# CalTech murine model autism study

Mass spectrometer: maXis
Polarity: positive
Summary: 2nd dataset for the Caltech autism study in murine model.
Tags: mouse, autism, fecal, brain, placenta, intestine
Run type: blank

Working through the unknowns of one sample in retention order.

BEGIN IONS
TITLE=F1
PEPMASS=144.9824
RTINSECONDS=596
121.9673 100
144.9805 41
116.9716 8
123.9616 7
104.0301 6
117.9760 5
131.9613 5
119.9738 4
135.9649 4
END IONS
Reads as inorganic or metal-containing ion. (p = 0.80)

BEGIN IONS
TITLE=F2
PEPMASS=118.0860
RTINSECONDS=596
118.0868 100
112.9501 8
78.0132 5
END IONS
Tentative composition C5H12NO2+. A better scan would help confirm this.

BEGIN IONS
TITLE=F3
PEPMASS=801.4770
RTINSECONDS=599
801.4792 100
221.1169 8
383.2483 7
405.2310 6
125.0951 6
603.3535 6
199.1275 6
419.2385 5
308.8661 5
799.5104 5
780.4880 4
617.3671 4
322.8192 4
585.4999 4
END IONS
[M+Na]+ of C43H70O12; a weak lead is Trinactin, CCC1CC2CCC(O2)C(C)C(=O)OC(CC)CC2CCC(O2)C(C)C(=O)OC(CC)CC2CCC(O2)C(C)C(=O)OC(C)CC2CCC(O2)C(C)C(=O)O1 or something close to it.

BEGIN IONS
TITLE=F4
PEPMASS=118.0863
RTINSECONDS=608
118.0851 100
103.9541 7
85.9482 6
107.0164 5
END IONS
Tentative composition C5H12NO2+.

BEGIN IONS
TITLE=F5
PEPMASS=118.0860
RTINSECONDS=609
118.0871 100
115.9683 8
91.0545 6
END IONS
Tentative composition C5H12NO2+. A better scan would help confirm this.

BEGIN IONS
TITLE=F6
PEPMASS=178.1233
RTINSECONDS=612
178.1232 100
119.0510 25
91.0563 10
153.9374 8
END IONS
The ion is C11H16NO+. A better scan would help confirm this.

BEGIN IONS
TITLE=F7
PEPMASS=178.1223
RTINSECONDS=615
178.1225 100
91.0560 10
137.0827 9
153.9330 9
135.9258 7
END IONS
Tentative composition C11H16NO+.

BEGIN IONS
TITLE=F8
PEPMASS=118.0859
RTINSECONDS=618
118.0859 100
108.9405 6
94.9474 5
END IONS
Tentative composition C5H12NO2+. A better scan would help confirm this.
